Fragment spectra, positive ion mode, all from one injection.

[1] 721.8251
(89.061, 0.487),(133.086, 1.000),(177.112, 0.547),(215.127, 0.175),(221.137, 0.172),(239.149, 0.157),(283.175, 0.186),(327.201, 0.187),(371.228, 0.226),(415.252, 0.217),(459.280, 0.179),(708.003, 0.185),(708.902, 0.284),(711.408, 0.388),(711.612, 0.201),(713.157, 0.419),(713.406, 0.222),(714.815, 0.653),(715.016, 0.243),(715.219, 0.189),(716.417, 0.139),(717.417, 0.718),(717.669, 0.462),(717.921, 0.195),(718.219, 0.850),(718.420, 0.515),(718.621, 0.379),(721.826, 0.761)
Small ions: 89.061 C4H9O2+. No formula scored well. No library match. RT 17 s.

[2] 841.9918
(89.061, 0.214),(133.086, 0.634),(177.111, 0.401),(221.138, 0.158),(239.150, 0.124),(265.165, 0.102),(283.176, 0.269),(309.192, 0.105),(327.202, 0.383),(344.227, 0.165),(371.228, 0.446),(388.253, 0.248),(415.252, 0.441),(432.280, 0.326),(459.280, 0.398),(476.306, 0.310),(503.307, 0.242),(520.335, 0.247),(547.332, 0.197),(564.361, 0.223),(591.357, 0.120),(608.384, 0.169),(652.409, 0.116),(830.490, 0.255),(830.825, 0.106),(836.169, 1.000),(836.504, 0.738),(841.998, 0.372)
Small ions: 89.061 C4H9O2+. No formula scored well. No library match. RT 18 s.

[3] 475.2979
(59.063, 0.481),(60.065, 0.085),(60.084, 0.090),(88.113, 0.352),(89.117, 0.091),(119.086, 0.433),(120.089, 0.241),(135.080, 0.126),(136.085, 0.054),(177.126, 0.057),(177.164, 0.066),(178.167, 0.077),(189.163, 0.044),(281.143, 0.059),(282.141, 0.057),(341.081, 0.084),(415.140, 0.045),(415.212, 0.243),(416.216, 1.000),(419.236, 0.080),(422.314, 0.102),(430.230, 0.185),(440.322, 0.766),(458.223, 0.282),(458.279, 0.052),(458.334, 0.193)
Small ions: 119.086 C9H11+, 88.113 C5H14N+. No formula scored well. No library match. RT 46 s.

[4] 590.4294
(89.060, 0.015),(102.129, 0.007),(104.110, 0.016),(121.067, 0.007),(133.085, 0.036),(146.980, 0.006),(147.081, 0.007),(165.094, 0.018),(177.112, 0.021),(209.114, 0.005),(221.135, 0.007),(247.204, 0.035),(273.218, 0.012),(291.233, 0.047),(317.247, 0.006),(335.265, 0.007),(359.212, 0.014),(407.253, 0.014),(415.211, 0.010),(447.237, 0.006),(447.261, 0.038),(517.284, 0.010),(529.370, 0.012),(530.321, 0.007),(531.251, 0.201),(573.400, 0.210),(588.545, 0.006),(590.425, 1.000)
Tentatively CCCCCCCCCc1ccc(OCCOCCOCCOCCOCCOCCOCCOCCO)cc1 (C31H56O9, [M+NH4]+). Class: Phenol ethers. Estimated probability 0.60. RT 84 s.
Chance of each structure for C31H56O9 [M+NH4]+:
CCCCCCCCCc1ccc(OCCOCCOCCOCCOCCOCCOCCOCCO)cc1, p=60%
CCCCC(CCCC)c1ccc(OCCOCCOCCOCCOCCOCCOCCOCCO)cc1, p=3%
other, p=37%
Peak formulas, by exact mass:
m/z 247.204 C17H27O+
m/z 291.233 C19H31O2+
m/z 447.261 C22H39O9+ (C9H21N lost)
m/z 529.370 C29H53O8+ (C2H7NO lost)
m/z 573.400 C31H57O9+ (NH3 lost)
m/z 590.425 C31H60NO9+ (precursor)

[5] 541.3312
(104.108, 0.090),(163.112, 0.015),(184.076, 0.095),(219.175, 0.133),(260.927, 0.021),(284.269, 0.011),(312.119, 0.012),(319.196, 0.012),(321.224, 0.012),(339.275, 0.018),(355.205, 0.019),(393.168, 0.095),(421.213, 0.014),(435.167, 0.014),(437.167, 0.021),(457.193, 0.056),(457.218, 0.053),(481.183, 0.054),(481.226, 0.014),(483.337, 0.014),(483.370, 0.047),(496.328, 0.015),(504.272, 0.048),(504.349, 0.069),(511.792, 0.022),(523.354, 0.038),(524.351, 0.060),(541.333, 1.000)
Small ions: 104.108 C5H14NO+. No formula scored well. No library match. RT 109 s.

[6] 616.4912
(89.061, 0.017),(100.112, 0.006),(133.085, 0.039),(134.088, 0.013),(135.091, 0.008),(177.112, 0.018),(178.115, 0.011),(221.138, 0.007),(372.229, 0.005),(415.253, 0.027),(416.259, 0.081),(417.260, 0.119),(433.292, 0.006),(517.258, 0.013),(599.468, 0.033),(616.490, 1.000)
Tentative composition C31H68NO10+. The selected precursor is its M+2 isotope peak. RT 110 s.

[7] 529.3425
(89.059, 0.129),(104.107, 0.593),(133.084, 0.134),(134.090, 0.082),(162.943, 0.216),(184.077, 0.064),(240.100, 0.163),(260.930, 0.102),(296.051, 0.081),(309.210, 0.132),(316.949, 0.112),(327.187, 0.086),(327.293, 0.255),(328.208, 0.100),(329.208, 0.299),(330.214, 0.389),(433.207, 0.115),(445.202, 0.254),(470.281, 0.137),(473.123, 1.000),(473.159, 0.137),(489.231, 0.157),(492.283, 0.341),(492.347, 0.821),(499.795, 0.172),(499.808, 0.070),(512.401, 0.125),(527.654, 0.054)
Small ions: 104.107 C5H14NO+, 89.059 C4H9O2+. No formula scored well. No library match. RT 117 s.

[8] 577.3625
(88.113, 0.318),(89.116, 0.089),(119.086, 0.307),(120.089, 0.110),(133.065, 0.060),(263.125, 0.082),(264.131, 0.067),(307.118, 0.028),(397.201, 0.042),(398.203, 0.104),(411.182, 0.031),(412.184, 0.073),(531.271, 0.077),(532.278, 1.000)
Small ions: 119.086 C9H11+, 88.113 C5H14N+. No formula scored well. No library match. RT 125 s.

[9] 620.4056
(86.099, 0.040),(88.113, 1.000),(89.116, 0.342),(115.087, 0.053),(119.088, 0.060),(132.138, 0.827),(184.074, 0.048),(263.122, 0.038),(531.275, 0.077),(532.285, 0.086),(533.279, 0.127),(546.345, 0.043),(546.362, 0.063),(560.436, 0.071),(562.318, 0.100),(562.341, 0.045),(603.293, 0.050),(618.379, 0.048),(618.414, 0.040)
Small ions: 132.138 C7H18NO+, 115.087 C5H11N2O+, 88.113 C5H14N+. No formula scored well. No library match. RT 128 s.

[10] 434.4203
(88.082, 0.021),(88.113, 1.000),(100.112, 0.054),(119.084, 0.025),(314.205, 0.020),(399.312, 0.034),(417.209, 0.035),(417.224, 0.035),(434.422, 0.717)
Small ions: 100.112 C6H14N+, 88.113 C5H14N+. No formula scored well. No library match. RT 160 s.

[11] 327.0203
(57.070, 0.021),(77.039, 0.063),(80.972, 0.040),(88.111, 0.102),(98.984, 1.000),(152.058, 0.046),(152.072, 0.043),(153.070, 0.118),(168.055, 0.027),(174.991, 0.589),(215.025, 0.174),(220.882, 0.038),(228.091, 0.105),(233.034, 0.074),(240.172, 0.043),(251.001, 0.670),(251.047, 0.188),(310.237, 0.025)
Small ions: 88.111 C5H14N+, 77.039 C6H5+. Tentative formulas, best first: C13H12ClN2O4S+ (79% of fragment height). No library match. RT 196 s.

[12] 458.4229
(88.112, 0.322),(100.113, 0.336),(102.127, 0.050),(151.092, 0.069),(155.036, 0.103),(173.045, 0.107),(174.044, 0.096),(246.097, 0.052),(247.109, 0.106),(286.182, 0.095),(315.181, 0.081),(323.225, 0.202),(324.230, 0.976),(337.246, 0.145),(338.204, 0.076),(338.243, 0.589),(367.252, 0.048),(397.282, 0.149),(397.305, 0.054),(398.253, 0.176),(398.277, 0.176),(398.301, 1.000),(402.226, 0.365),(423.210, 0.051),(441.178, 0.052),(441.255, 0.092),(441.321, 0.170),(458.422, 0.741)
Small ions: 102.127 C6H16N+, 100.113 C6H14N+, 88.112 C5H14N+. No formula scored well. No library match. RT 220 s.

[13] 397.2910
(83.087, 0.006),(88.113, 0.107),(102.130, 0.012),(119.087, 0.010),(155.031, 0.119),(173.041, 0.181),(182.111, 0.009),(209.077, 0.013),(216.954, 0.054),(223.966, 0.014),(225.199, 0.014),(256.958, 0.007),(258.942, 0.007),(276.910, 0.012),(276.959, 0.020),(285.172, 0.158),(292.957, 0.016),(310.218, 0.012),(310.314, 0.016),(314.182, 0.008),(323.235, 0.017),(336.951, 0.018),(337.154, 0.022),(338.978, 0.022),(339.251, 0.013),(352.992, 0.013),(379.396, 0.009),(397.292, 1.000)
Small ions: 119.087 C9H11+, 88.113 C5H14N+. No formula scored well. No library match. RT 232 s.

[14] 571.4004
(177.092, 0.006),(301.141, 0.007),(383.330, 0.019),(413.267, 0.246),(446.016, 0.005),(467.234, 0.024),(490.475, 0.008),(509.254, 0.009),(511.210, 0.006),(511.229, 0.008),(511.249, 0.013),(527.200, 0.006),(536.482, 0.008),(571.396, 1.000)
Tentative formulas, best first: C35H55O6+ (43% of fragment height). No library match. RT 248 s.

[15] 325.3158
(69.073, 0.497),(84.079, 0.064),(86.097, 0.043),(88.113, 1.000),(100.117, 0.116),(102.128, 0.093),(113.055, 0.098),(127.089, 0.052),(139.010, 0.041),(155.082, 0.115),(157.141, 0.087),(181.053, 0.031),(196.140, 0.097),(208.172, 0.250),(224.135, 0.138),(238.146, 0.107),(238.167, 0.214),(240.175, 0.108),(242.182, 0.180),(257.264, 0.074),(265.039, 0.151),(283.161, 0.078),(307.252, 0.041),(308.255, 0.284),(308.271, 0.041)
Small ions: 102.128 C6H16N+, 88.113 C5H14N+. No formula scored well. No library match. RT 251 s.

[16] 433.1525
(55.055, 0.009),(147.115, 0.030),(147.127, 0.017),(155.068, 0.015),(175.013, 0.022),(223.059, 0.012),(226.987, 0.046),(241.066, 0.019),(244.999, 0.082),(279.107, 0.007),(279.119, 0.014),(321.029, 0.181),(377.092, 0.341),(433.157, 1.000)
Tentative composition C19H31O7P2+. Estimated probability 0.54. RT 282 s.
Chance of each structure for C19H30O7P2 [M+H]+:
CC(C)(C)c1ccc(OP2(=O)OCC3(COP(=O)(O)C3)CO2)c(C(C)(C)C)c1 (in silico), p=16%
other, p=84%
Peak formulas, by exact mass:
m/z 226.987 C5H9O6P2+
m/z 244.999 C5H11O7P2+ (C14H20 lost)
m/z 321.029 C11H15O7P2+ (C8H16 lost)
m/z 377.092 C15H23O7P2+ (C4H8 lost)
m/z 433.157 C19H31O7P2+ (precursor)

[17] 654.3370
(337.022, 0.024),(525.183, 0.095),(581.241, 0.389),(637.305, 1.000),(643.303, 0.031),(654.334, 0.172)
Tentative composition C33H54NO8P2+. Estimated probability 0.65. RT 282 s.
Chance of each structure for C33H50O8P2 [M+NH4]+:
CC(C)(C)c1ccc(OP2(=O)OCC3(CO2)COP(=O)(Oc2ccc(C(C)(C)C)cc2C(C)(C)C)OC3)c(C(C)(C)C)c1, p=43%
other, p=57%
Peak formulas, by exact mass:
m/z 525.183 C25H35O8P2+ (C8H19N lost)
m/z 581.241 C29H43O8P2+ (C4H11N lost)
m/z 637.305 C33H51O8P2+ (NH3 lost)
m/z 654.334 C33H54NO8P2+ (precursor)

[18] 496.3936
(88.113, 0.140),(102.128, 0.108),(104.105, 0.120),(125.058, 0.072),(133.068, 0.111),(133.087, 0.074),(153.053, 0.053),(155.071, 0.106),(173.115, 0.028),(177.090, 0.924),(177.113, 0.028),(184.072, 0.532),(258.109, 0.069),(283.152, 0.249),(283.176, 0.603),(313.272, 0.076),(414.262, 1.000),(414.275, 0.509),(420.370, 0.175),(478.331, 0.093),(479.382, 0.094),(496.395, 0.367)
Small ions: 102.128 C6H16N+, 88.113 C5H14N+. No formula scored well. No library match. RT 298 s.

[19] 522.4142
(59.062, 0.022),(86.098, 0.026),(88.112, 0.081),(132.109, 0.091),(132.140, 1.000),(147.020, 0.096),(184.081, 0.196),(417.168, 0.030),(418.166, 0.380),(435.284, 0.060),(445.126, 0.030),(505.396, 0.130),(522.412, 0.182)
Small ions: 132.140 C7H18NO+, 88.112 C5H14N+. No formula scored well. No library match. RT 298 s.

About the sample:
Source: Rattus norvegicus
Material: plasma
Time: 4 week of age
Strain: low capacity runner (LCR)
Treatment: untrained control
Method: RP LC-QTOF
Sex: Male
Project: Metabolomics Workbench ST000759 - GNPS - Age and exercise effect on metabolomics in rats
